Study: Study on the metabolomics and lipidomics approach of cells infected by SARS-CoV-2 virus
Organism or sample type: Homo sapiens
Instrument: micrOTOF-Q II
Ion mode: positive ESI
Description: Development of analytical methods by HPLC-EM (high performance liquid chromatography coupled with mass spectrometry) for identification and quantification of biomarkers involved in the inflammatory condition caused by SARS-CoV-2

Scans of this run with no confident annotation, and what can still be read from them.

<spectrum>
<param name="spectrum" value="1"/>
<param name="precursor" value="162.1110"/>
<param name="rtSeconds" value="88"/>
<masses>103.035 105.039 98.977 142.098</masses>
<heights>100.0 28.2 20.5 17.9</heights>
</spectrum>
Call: Composition C7H16NO3+; not identified further. Much of the strong signal is not assigned to this ion.

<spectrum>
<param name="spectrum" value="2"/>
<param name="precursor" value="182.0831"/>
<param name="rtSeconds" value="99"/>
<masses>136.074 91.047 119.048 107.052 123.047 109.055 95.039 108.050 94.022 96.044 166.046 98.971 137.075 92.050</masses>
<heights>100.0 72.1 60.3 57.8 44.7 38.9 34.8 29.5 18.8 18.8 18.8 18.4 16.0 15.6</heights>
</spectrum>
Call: Precursor loses C2H5NO2 to 107.052. No formula scored well. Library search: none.

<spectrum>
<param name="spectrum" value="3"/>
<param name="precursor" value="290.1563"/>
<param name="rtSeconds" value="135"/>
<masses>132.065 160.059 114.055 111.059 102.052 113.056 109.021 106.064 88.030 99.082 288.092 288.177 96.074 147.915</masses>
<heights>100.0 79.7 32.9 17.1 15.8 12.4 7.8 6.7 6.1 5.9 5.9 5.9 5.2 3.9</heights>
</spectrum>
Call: Small ions: 106.064 C7H8N+. No formula scored well. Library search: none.

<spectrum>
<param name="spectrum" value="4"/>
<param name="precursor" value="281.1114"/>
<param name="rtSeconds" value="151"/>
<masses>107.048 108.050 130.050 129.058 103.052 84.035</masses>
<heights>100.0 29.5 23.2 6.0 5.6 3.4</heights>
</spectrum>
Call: Ion formula probably C13H17N2O5+. The call may need more than this one scan. Confidence 0.77.
Peaks:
107.048 C7H7O+ (C6H10N2O4 lost)
130.050 C5H8NO3+ (C8H9NO2 lost)
Possible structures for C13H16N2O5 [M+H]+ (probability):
Asp-Phe, NC(CC(=O)O)C(=O)NC(Cc1ccccc1)C(=O)O, p=0.51
beta-aspartyl-phenylalanine, NC(CC(=O)NC(Cc1ccccc1)C(=O)O)C(=O)O, p=0.11
none of these, p=0.38

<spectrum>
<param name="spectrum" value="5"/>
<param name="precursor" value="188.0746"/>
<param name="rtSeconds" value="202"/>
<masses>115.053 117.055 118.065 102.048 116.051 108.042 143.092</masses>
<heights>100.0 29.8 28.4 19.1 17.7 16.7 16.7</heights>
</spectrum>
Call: No formula scored well. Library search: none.

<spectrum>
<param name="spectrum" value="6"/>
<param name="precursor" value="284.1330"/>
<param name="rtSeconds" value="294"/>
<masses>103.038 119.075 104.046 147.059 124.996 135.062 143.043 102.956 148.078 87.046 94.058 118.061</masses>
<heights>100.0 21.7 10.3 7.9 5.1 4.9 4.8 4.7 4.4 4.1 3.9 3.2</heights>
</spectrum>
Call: Small ions: 103.038 C4H7O3+. No formula scored well. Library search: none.

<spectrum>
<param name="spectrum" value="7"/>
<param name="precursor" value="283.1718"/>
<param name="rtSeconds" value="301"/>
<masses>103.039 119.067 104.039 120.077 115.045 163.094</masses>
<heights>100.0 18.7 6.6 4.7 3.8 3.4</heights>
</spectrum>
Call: Candidate ion formulas, none certain: C12H27O7+ 0.11. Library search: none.

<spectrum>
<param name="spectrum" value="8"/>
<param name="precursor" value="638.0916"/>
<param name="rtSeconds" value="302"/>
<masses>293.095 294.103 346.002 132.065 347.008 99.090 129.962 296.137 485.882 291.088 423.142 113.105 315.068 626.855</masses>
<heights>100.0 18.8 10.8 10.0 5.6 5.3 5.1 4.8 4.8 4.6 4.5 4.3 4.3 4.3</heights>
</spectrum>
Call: Small ions: 132.065 C5H10NO3+, 99.090 C5H11N2+. No formula scored well. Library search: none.

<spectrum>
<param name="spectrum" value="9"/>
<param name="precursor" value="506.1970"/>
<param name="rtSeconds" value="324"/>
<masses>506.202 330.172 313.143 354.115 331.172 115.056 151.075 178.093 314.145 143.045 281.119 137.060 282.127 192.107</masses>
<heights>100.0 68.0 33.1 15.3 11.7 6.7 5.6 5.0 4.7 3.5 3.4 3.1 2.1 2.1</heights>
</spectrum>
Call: C25H32NO10+; most likely C25H31NO10 as [M+H]+. No structure assigned.

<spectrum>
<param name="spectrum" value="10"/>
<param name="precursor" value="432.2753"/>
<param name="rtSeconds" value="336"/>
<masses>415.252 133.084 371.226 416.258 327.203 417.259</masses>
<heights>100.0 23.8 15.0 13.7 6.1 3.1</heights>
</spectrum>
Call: Likely Nonaethylene glycol, OCCOCCOCCOCCOCCOCCOCCOCCOCCO (C18H38O10, [M+NH4]+). Confidence 0.85.
Peaks:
371.226 C16H35O9+ (piece *OCCOCCOCCOCCOCCOCCOCCOCCO)
415.252 C18H39O10+ (NH3 lost)
Possible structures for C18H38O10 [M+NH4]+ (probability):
Nonaethylene glycol, OCCOCCOCCOCCOCCOCCOCCOCCOCCO, p=0.85
none of these, p=0.15

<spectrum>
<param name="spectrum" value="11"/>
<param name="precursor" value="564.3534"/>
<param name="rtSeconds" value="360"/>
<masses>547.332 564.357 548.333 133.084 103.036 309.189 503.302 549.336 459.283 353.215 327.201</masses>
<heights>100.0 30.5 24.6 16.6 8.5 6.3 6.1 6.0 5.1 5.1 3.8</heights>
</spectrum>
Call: Likely dodecaethylene glycol, OCCOCCOCCOCCOCCOCCOCCOCCOCCOCCOCCOCCO (C24H50O13, [M+NH4]+). Confidence 0.81.
Peaks:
309.189 C14H29O7+ (piece *CCOCCOCCOCCOCCOCCOCCO)
503.302 C22H47O12+ (piece *OCCOCCOCCOCCOCCOCCOCCOCCOCCOCCOCCO)
547.332 C24H51O13+ (NH3 lost)
564.357 C24H54NO13+ (precursor)
Possible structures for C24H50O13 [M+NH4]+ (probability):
dodecaethylene glycol, OCCOCCOCCOCCOCCOCCOCCOCCOCCOCCOCCOCCO, p=0.81
none of these, p=0.19

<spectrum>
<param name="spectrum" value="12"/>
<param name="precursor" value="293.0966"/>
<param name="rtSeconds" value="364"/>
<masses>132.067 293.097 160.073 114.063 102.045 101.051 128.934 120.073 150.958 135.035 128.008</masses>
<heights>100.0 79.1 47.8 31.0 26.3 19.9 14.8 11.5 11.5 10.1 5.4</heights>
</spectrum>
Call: Composition C10H17N2O8+; not identified further. A better scan would help confirm this.

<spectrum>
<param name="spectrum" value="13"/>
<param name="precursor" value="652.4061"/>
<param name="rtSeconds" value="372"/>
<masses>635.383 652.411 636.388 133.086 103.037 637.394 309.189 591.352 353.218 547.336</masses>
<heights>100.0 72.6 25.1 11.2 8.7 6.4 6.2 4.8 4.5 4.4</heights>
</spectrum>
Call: Likely HO-PEG14-OH, OCCOCCOCCOCCOCCOCCOCCOCCOCCOCCOCCOCCOCCOCCO (C28H58O15, [M+NH4]+). Confidence 0.78.
Peaks:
309.189 C14H29O7+ (piece *CCOCCOCCOCCOCCOCCOCCO)
591.352 C26H55O14+ (piece *OCCOCCOCCOCCOCCOCCOCCOCCOCCOCCOCCOCCOCCO)
635.383 C28H59O15+ (NH3 lost)
652.411 C28H62NO15+ (precursor)
Possible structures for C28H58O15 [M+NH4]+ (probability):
HO-PEG14-OH, OCCOCCOCCOCCOCCOCCOCCOCCOCCOCCOCCOCCOCCOCCO, p=0.78
none of these, p=0.22

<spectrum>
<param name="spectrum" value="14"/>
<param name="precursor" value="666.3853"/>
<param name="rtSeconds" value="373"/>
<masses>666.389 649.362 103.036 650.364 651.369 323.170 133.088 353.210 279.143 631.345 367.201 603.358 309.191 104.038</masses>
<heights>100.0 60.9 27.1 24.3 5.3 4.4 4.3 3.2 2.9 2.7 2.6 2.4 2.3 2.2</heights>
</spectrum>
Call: Ion formula probably C28H60NO16+. Confidence 0.53.
Peaks:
279.143 C12H23O7+
353.210 C23H29O3+
649.362 C28H57O16+ (NH3 lost)
666.389 C28H60NO16+ (precursor)

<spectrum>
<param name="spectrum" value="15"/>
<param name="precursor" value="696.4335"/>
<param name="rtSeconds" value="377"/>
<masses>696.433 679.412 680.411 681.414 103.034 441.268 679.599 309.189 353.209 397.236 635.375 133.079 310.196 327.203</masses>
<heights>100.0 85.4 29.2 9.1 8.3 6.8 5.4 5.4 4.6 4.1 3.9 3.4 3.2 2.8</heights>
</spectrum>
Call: Ion formula probably C30H66NO16+.

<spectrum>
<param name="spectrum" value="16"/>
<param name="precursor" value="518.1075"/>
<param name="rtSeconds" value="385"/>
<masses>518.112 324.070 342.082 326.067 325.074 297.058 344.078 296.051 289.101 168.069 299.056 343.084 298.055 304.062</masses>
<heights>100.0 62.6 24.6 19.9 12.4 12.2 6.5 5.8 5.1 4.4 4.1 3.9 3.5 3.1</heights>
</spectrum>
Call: Composition C24H22ClFN3O7+; not identified further. A better scan would help confirm this.

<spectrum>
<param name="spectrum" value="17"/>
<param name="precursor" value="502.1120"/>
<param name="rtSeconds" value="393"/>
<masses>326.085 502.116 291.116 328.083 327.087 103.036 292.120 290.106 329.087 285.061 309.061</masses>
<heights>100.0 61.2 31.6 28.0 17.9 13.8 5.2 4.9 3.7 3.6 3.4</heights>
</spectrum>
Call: Tentatively Cc1n2c(c[n+]1C1OC(C(=O)[O-])C(O)C(O)C1O)CN=C(c1ccccc1F)c1cc(Cl)ccc1-2 (C24H21ClFN3O6, [M+H]+). Confidence 0.68.
Possible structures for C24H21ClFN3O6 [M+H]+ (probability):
Cc1n2c(c[n+]1C1OC(C(=O)[O-])C(O)C(O)C1O)CN=C(c1ccccc1F)c1cc(Cl)ccc1-2, p=0.68
none of these, p=0.32

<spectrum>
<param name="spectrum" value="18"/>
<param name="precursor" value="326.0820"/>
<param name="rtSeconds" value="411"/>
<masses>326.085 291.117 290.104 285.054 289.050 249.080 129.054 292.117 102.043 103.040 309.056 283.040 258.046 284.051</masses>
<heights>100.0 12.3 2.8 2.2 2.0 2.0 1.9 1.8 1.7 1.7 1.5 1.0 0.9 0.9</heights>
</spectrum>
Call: Tentatively Midazolam, Cc1ncc2n1-c1ccc(Cl)cc1C(c1ccccc1F)=NC2 (C18H13ClFN3, [M+H]+). Confidence 0.62.
Peaks:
103.040 C7H5N+•
249.080 C16H10FN2+ (C2H4ClN lost)
258.046 C15H10ClFN+ (C3H4N2 lost)
283.040 C16H9ClFN2+ (C2H5N lost)
291.117 C18H14FN3+•
309.056 C18H11ClFN2+ (NH3 lost)
326.085 C18H14ClFN3+ (precursor)
Possible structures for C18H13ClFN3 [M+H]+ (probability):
Midazolam, Cc1ncc2n1-c1ccc(Cl)cc1C(c1ccccc1F)=NC2, p=0.62
Cc1cc2n(n1)-c1ccc(Cl)cc1C(c1ccccc1F)=NC2 (in silico), p=0.04
none of these, p=0.34

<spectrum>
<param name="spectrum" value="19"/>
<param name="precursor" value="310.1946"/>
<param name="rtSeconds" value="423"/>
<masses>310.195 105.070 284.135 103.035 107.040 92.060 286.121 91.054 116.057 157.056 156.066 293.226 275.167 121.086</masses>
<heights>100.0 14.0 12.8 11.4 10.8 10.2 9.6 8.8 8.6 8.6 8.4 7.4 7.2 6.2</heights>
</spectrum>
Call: Small ions: 105.070 C8H9+, 91.054 C7H7+. Often a marker: 91.054 (benzyl or tropylium); isomers are possible. No formula scored well. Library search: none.

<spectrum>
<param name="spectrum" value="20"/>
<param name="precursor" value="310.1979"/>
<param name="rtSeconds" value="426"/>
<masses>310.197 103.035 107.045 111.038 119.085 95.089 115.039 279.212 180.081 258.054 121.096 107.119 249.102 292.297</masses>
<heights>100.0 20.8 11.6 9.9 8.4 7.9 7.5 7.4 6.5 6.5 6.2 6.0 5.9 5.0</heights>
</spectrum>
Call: Small ions: 121.096 C4H13N2O2+, 115.039 C5H7O3+. No formula scored well. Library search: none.

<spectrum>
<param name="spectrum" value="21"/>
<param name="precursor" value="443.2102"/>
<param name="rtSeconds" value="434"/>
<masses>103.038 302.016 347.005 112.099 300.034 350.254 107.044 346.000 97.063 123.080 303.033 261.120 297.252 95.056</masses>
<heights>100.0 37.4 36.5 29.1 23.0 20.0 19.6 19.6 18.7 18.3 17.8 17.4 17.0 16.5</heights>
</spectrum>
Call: Small ions: 123.080 C8H11O+, 103.038 C4H7O3+. No formula scored well. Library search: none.

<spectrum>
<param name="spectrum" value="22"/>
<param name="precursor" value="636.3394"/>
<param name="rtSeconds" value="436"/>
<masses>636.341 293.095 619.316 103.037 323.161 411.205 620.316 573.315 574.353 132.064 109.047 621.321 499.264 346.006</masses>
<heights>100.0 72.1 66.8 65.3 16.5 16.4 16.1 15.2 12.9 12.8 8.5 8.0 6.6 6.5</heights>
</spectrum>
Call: Precursor loses NH3 to 619.316. Small ions: 132.064 C5H10NO3+. No formula scored well. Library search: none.

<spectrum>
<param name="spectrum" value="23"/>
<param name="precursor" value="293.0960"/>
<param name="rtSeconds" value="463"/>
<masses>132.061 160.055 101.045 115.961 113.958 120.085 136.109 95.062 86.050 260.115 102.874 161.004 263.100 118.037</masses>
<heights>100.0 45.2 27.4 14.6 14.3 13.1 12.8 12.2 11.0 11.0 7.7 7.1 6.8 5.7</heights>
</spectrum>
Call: Composition C10H17N2O8+; not identified further. A better scan would help confirm this. Much of the strong signal is not assigned to this ion.

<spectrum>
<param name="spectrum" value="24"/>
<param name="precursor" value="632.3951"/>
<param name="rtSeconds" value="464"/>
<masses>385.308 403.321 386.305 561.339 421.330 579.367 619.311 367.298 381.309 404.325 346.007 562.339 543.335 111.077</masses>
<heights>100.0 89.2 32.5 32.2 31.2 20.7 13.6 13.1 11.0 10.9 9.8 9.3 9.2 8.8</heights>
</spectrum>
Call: Ion formula probably C32H58NO11+.

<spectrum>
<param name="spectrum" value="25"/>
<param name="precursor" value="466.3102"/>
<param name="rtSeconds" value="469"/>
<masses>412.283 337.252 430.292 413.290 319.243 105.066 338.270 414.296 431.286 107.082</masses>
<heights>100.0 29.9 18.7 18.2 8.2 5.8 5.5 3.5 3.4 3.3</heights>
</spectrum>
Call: Tentatively glycocholic acid, CC(CCC(=O)NCC(=O)O)C1CCC2C3C(O)CC4CC(O)CCC4(C)C3CC(O)C12C (C26H43NO6, [M+H]+). Confidence 0.57.
Peaks:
337.252 C24H33O+ (C2H11NO5 lost)
412.283 C26H38NO3+ (3 H2O lost)
430.292 C26H40NO4+ (2 H2O lost)
Possible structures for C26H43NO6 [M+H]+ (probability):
glycocholic acid, CC(CCC(=O)NCC(=O)O)C1CCC2C3C(O)CC4CC(O)CCC4(C)C3CC(O)C12C, p=0.57
CC(CCC(=O)NCC(=O)O)C1CCC2C3(O)CCC4CC(O)CCC4(C)C3CC(O)C12C, p=0.12
none of these, p=0.31

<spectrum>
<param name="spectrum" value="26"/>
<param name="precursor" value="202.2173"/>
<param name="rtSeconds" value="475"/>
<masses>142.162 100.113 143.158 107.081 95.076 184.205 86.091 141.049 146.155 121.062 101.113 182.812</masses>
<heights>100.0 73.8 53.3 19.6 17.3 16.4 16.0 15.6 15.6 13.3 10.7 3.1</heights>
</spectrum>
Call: Precursor loses C4H8 to 146.155. No formula scored well. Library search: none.

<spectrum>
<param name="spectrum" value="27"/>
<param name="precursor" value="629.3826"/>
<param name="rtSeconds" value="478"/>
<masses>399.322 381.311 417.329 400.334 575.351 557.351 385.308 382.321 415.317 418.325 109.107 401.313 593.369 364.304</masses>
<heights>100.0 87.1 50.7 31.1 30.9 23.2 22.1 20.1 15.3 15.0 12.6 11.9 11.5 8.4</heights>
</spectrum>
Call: Ion formula probably C33H57O11+. Confidence 0.60.
Peaks:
382.321 C27H42O+•
385.308 C26H41O2+
399.322 C27H43O2+
400.334 C27H44O2+•
415.317 C27H43O3+
575.351 C33H51O8+ (3 H2O lost)

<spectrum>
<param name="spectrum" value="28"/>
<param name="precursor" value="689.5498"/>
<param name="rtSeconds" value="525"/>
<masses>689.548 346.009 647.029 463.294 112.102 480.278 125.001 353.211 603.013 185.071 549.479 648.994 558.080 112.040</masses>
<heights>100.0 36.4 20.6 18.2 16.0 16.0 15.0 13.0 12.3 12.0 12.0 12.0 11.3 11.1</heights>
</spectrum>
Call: Small ions: 112.040 C5H6NO2+. No formula scored well. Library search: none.

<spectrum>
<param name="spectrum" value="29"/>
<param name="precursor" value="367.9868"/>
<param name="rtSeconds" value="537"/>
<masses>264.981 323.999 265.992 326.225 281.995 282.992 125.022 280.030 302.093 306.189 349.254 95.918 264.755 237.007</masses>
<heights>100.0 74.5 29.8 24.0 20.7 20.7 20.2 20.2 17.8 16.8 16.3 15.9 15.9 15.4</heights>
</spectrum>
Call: Precursor loses CO2 to 323.999. Candidate ion formulas, none certain: C15H8FKN3O3S+ 0.71. If right, neutral C15H8FN3O3S, [M+K]+. Under C15H8FKN3O3S+: main product ions: 323.999 C14H8FKN3OS+, 282.992 C12H8KN2O2S+, 125.022 C6H5O3+. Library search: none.
